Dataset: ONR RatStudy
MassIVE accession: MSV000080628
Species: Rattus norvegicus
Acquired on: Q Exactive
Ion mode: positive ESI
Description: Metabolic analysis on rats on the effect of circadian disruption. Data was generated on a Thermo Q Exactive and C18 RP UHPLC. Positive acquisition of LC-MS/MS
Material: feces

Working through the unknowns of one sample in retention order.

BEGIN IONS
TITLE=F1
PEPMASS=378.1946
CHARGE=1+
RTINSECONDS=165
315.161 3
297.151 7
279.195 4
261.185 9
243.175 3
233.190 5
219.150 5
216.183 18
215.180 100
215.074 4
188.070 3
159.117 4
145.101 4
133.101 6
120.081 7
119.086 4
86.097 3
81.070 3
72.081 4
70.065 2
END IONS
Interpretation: Fragments with one fitting formula: 133.101 C10H13+, 120.081 C8H10N+. Ranked ion formulas (unconfirmed): C20H29ClN3O2+ (96% of fragment height). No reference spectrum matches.

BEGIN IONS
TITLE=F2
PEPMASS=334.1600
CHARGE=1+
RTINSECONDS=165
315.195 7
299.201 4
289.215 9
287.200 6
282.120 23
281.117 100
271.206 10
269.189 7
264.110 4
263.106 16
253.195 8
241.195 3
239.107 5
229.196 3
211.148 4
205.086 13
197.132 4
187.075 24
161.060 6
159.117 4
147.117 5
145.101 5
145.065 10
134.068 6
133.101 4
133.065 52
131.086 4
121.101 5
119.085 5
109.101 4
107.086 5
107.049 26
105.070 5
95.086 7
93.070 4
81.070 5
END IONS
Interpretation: Likely metal adduct ion.

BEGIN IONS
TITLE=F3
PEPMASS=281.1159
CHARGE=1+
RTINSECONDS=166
281.116 100 precursor
264.109 5
263.163 6
263.128 3
263.105 21 C18H15O2+
259.045 4
245.153 6
239.108 9 C16H15O2+
225.135 11
221.116 5
188.078 6
187.076 30 C12H11O2+
168.102 6
165.091 2
161.096 2
161.060 22 C10H9O2+
159.080 4 C11H11O+
145.065 17 C10H9O+
133.065 31 C9H9O+
126.091 14
125.096 24
121.101 4
120.080 2
110.071 10
108.052 4
107.085 5 C8H11+
107.049 81 C7H7O+
95.085 6 C7H11+
87.044 4 C4H7O2+
84.081 4
83.086 9 C6H11+
81.070 5 C6H9+
79.054 4 C6H7+
70.065 4
69.070 4 C5H9+
55.055 7 C4H7+
END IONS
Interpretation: Ion C18H17O3+, likely [M+H]+ of C18H16O3; structure open. A better scan would help confirm this.
Chance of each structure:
- 6% CC1c2cc(C=CC=O)ccc2OC1c1ccc(O)cc1 as [M+H]+
- 4% Enterolactone, O=C1OCC(Cc2cccc(O)c2)C1Cc1cccc(O)c1 as [M+H-H2O]+
- 90% something else

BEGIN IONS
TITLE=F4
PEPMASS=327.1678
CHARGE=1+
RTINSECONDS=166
327.168 14 precursor
203.087 12
202.084 100 C10H13NNaO2+
184.073 4 C10H11NNaO+
149.077 3
148.073 40 C7H11NNaO+
86.097 3
70.066 2
END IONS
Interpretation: Ion formula probably C17H24N2NaO3+.

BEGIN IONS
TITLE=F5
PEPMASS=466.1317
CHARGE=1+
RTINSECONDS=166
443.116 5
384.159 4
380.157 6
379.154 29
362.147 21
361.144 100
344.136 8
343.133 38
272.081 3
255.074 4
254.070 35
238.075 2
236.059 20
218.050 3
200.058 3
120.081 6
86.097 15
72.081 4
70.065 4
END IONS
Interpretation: Fragments with one fitting formula: 120.081 C8H10N+, 86.097 C5H12N+. Possible markers: 86.097 (leucine or isoleucine immonium). Formula: undetermined. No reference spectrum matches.

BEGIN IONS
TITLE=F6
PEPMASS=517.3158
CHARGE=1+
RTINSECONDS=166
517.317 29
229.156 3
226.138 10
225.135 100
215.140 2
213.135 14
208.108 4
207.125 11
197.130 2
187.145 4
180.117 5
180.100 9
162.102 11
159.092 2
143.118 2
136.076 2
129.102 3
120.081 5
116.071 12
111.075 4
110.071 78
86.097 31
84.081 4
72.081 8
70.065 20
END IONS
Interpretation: Fragments with one fitting formula: 120.081 C8H10N+, 116.071 C5H10NO2+, 86.097 C5H12N+, 72.081 C4H10N+, 70.065 C4H8N+. Possible markers: 86.097 (leucine or isoleucine immonium), 70.065 (proline immonium). Formula: undetermined. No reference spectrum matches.

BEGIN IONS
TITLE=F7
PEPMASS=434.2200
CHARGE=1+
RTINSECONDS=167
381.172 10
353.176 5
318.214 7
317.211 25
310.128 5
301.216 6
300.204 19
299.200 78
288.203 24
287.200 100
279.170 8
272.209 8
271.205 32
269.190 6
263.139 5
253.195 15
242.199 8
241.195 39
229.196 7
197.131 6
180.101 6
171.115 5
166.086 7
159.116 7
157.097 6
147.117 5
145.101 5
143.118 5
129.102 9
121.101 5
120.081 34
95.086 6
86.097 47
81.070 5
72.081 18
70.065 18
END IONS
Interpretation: Fragments with one fitting formula: 159.116 C12H15+, 147.117 C11H15+, 145.101 C11H13+, 120.081 C8H10N+, 95.086 C7H11+, 86.097 C5H12N+, 81.070 C6H9+, 72.081 C4H10N+, 70.065 C4H8N+. Possible markers: 120.081 (phenylalanine immonium), 86.097 (leucine or isoleucine immonium), 70.065 (proline immonium). Formula: undetermined. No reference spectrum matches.

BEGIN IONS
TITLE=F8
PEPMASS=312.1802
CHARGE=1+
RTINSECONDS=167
312.181 2 precursor
278.147 15
277.143 77 C16H21O4+
267.174 3
260.136 18
259.133 100 C16H19O3+
249.091 8
248.135 4
247.133 22 C15H19O3+
242.126 2
241.122 14 C16H17O2+
231.137 3
229.123 5 C15H17O2+
223.113 2
213.163 2
213.128 7 C15H17O+
200.116 2
199.112 15 C14H15O+
195.117 2
187.112 3
186.104 4
171.117 3
163.075 4 C10H11O2+
159.081 2
145.065 6 C10H9O+
135.081 2
126.091 3
107.049 3
99.044 3
95.086 2
83.086 2
81.070 3
END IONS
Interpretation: Ion formula probably C16H26NO5+.

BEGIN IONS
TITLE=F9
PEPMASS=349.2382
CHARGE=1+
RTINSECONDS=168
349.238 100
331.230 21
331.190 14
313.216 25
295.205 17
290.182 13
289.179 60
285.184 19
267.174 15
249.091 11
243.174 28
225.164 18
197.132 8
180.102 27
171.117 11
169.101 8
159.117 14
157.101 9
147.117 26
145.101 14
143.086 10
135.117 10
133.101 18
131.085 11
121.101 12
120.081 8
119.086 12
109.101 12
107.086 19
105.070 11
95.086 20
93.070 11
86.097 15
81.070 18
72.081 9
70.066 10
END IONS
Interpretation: Precursor loses 2 H2O to 313.216, 3 H2O to 295.205. Fragments with one fitting formula: 171.117 C13H15+, 159.117 C12H15+, 157.101 C12H13+, 147.117 C11H15+, 145.101 C11H13+, 143.086 C11H11+, 135.117 C10H15+, 133.101 C10H13+, 131.085 C10H11+, 121.101 C9H13+, 120.081 C8H10N+, 119.086 C9H11+, 109.101 C8H13+, 107.086 C8H11+, 105.070 C8H9+, 95.086 C7H11+, 93.070 C7H9+, 86.097 C5H12N+, 81.070 C6H9+, 72.081 C4H10N+, 70.066 C4H8N+. Possible markers: 86.097 (leucine or isoleucine immonium), 70.066 (proline immonium). Formula: undetermined. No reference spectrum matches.

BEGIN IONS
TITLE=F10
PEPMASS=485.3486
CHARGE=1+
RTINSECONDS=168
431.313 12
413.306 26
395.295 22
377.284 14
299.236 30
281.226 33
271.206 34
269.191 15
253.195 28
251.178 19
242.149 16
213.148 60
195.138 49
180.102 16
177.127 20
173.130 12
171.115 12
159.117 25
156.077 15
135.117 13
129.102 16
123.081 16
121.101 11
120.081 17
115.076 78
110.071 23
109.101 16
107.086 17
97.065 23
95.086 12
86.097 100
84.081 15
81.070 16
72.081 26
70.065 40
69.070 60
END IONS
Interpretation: Fragments with one fitting formula: 159.117 C12H15+, 135.117 C10H15+, 121.101 C9H13+, 120.081 C8H10N+, 109.101 C8H13+, 107.086 C8H11+, 95.086 C7H11+, 86.097 C5H12N+, 84.081 C5H10N+, 81.070 C6H9+, 72.081 C4H10N+, 70.065 C4H8N+, 69.070 C5H9+. Possible markers: 120.081 (phenylalanine immonium), 86.097 (leucine or isoleucine immonium), 84.081 (lysine or pipecolate immonium). Formula: undetermined. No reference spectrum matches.

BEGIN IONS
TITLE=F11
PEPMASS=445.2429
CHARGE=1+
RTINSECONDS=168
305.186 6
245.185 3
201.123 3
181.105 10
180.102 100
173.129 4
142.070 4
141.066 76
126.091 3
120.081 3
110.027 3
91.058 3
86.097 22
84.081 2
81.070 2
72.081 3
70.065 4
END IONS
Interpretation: Fragments with one fitting formula: 141.066 C6H9N2O2+, 86.097 C5H12N+. Possible markers: 86.097 (leucine or isoleucine immonium). Formula: undetermined. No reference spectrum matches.

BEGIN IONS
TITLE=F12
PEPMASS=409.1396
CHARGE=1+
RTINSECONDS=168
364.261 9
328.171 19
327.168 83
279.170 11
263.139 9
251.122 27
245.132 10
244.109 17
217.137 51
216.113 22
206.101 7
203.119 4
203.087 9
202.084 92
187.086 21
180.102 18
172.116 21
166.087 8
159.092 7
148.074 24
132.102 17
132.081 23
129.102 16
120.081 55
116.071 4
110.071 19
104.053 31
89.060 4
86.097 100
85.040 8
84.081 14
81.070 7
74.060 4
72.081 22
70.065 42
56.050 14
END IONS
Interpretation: Fragments with one fitting formula: 132.081 C9H10N+, 120.081 C8H10N+, 86.097 C5H12N+, 85.040 C3H5N2O+, 84.081 C5H10N+, 81.070 C6H9+, 72.081 C4H10N+, 70.065 C4H8N+, 56.050 C3H6N+. Possible markers: 120.081 (phenylalanine immonium), 86.097 (leucine or isoleucine immonium), 70.065 (proline immonium). Formula: undetermined. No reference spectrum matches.

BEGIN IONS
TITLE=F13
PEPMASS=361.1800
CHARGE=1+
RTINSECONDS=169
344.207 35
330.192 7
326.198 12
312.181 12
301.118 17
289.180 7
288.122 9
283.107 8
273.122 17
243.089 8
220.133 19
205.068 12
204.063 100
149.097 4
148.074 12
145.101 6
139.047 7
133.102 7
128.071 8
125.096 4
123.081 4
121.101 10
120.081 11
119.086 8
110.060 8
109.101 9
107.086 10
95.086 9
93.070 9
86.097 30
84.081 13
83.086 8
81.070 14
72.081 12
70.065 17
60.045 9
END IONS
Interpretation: Fragments with one fitting formula: 145.101 C11H13+, 133.102 C10H13+, 121.101 C9H13+, 120.081 C8H10N+, 119.086 C9H11+, 109.101 C8H13+, 107.086 C8H11+, 95.086 C7H11+, 93.070 C7H9+, 86.097 C5H12N+, 84.081 C5H10N+, 83.086 C6H11+, 81.070 C6H9+, 72.081 C4H10N+, 70.065 C4H8N+, 60.045 C2H6NO+. Possible markers: 86.097 (leucine or isoleucine immonium), 70.065 (proline immonium). Formula: undetermined. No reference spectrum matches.

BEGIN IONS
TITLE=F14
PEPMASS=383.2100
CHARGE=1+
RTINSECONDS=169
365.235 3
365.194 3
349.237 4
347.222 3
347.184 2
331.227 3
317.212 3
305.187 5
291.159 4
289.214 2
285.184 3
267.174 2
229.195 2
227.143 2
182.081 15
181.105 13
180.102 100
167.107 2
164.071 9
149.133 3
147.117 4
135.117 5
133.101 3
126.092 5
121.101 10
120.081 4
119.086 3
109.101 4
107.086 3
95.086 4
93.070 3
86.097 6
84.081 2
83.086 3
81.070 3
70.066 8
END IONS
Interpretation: Fragments with one fitting formula: 121.101 C9H13+, 86.097 C5H12N+, 70.066 C4H8N+. Formula: undetermined. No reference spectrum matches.

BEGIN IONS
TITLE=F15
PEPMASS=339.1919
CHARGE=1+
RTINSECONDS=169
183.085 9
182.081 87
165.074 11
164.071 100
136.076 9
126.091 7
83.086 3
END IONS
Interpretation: Ion formula probably C20H28NaO3+. This ion alone may not settle the call. Some main peaks are unassigned, so the spectrum may be mixed.

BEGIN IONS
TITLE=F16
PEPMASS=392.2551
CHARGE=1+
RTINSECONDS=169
280.172 3
279.170 12 C15H23N2O3+
266.138 3
261.160 10 C15H21N2O2+
234.169 4
233.165 26 C14H21N2O+
227.176 12 C12H23N2O2+
200.184 3
199.181 25 C11H23N2O+
166.086 3
149.023 17 C8H5O3+
121.084 3
120.081 42 C8H10N+
87.100 4
86.097 100 C5H12N+
71.086 3
70.065 4
69.070 2
END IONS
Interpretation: Tentatively Leu-Ile-Phe, CCC(C)C(NC(=O)C(N)CC(C)C)C(=O)NC(Cc1ccccc1)C(=O)O or a related isomer (C21H33N3O4, [M+H]+).
Chance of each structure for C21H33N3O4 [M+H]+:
- 14% Leu-Leu-Phe, CC(C)CC(N)C(=O)NC(CC(C)C)C(=O)NC(Cc1ccccc1)C(=O)O
- 5% Ile-Leu-Phe, CCC(C)C(N)C(=O)NC(CC(C)C)C(=O)NC(Cc1ccccc1)C(=O)O
- 4% Ile-Ile-Phe, CCC(C)C(N)C(=O)NC(C(=O)NC(Cc1ccccc1)C(=O)O)C(C)CC
- 3% Leu-Ile-Phe, CCC(C)C(NC(=O)C(N)CC(C)C)C(=O)NC(Cc1ccccc1)C(=O)O
- 74% something else
